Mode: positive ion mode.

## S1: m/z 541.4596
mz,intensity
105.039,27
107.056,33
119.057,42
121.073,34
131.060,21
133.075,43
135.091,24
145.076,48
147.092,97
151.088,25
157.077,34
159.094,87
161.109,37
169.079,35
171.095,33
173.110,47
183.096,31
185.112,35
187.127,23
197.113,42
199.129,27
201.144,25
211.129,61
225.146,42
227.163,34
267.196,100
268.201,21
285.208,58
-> Small ions: 135.091 C8H11N2+. RT 595 s.

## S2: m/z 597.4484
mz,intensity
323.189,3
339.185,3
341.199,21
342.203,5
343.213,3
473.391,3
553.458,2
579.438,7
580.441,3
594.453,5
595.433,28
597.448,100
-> Mass differences fit H2O to 579.438. Tentative formulas, best first: C33H61N2O7+ (50% of fragment height). Top candidate: [M+H]+ of C33H60N2O7. If C33H61N2O7+: fragment formulas: 579.438 C33H59N2O6+, 553.458 C32H61N2O5+, 343.213 C18H31O6+. RT 600 s.

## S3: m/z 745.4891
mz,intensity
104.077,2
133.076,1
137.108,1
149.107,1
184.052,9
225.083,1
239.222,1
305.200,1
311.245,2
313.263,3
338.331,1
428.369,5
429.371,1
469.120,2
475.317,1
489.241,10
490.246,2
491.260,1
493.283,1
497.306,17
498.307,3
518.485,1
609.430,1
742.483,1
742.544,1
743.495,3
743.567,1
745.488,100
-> Small ions: 149.107 C9H13N2+, 133.076 C8H9N2+. RT 556 s.

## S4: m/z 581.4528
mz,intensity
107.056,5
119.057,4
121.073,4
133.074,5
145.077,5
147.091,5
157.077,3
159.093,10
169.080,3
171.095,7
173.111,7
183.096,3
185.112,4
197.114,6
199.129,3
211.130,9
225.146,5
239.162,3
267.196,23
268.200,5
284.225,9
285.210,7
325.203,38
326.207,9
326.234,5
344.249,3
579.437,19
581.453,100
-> No annotation. RT 593 s.

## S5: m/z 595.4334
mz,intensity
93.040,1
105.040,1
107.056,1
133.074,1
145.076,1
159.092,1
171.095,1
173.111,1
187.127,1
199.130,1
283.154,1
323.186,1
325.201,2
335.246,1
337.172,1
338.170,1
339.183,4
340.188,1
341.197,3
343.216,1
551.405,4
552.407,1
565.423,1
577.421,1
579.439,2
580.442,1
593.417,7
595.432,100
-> Tentative formulas, best first: C33H59N2O7+ (61% of fragment height). Top candidate: [M+H]+ of C33H58N2O7. If C33H59N2O7+: fragments: 577.421 C33H57N2O6+, 565.423 C32H57N2O6+, 551.405 C31H55N2O6+, 341.197 C18H29O6+, 325.201 C18H29O5+, 323.186 C18H27O5+, 283.154 C15H23O5+. RT 585 s.

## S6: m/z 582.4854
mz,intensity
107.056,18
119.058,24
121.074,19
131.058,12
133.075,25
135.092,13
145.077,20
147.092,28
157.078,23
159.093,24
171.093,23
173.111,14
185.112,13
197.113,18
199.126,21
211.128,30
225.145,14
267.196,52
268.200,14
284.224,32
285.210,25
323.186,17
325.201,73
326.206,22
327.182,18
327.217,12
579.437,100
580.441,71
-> Small ions: 135.092 C8H11N2+. RT 590 s.

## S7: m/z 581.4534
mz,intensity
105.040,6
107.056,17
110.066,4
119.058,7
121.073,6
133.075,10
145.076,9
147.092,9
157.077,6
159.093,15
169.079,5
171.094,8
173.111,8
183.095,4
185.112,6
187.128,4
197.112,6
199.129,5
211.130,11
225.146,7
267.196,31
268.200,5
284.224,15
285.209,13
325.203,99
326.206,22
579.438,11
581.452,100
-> No annotation. RT 604 s.

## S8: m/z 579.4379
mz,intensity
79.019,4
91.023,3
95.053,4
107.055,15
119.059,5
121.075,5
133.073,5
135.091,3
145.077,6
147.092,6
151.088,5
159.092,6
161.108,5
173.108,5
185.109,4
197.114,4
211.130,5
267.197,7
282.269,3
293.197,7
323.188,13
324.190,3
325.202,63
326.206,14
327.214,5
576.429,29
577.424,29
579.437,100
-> Unknown. RT 580 s.

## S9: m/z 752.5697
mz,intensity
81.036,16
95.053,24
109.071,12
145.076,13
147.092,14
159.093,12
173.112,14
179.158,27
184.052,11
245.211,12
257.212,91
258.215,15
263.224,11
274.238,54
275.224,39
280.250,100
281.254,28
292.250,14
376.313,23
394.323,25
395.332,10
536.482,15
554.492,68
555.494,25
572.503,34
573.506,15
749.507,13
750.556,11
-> Mass differences fit C6H12O6 to 572.503. RT 564 s.

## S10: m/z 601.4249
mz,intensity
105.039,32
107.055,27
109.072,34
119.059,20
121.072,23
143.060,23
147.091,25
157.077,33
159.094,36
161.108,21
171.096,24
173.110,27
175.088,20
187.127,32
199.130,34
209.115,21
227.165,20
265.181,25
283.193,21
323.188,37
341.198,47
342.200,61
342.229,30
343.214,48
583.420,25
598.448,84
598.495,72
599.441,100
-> Unassigned. RT 532 s.

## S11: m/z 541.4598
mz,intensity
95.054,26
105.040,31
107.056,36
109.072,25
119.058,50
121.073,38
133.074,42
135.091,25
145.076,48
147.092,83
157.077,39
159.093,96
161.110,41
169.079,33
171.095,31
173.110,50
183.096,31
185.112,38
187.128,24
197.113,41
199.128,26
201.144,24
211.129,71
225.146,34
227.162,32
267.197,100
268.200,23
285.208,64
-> Unassigned. RT 605 s.

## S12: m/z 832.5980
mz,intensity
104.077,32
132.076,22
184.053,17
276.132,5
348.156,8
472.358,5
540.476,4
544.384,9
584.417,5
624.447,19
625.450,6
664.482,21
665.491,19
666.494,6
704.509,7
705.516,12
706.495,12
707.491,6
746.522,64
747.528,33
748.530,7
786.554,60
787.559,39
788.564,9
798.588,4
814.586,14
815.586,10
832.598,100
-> Mass differences fit H2O to 814.586, C2H6O to 786.554. RT 540 s.

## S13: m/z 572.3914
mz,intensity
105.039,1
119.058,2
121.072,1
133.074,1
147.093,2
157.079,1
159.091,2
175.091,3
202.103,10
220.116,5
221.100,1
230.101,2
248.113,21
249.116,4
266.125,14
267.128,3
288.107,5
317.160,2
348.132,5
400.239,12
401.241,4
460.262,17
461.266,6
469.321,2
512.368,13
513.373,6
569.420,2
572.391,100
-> Mass differences fit C2H4O2 to 512.368. RT 533 s.

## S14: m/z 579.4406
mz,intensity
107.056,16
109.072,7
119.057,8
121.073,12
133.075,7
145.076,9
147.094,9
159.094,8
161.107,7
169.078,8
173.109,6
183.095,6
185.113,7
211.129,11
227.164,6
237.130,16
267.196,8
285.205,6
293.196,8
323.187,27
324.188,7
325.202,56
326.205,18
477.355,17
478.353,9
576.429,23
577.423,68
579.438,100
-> Small ions: 161.107 C10H13N2+. RT 585 s.

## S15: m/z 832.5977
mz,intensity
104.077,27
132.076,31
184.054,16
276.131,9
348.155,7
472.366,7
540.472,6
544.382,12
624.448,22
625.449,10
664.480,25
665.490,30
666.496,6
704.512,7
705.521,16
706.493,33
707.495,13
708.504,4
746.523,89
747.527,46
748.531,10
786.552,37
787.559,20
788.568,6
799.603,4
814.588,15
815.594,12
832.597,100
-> Mass differences fit H2O to 814.588, C2H6O to 786.552. RT 542 s.

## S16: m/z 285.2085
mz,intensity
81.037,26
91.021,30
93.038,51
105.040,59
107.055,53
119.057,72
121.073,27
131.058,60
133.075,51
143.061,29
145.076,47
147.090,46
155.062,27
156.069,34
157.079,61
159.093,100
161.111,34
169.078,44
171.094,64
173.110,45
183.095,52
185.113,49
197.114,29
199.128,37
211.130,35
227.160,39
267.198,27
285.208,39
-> Mass differences fit H2O to 267.198. Small ions: 133.075 C8H9N2+. RT 588 s.

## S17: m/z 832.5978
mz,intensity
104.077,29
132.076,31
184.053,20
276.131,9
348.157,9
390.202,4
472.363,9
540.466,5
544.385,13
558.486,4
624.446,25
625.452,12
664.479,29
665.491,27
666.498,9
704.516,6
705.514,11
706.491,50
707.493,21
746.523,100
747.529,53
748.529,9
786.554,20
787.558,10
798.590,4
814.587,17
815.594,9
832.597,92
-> Mass differences fit H2O to 814.587, C2H6O to 786.554. RT 543 s.

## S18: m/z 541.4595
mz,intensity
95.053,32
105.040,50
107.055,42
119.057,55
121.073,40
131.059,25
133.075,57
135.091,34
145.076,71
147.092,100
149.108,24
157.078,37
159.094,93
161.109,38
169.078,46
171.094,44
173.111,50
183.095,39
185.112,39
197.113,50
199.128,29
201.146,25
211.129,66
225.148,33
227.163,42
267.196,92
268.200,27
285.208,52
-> Unassigned. RT 596 s.

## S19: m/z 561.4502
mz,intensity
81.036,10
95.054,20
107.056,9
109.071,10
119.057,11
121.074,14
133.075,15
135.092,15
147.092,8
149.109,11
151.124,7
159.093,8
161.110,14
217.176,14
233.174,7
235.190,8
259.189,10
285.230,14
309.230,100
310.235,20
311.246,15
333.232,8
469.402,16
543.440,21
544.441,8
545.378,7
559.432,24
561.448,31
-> Mass differences fit H2O to 543.440. Small ions: 135.092 C8H11N2+. RT 550 s.

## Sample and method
Organism or sample type: Sarcophyton glaucum
Instrument: maXis
Study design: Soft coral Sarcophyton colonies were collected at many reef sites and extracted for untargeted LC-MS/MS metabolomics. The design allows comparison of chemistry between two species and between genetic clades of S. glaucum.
Sample metadata: material: soft coral tissue, dried; method: C18 reverse phase, ESI positive, maXis; genotype: clade D; latitude and longitude as deposited: 7.31 N, 134.52 E; extract: dichloromethane-methanol (1:1)
Data set: Sarcophyton coral samples from Palau
Keywords: coral
MassIVE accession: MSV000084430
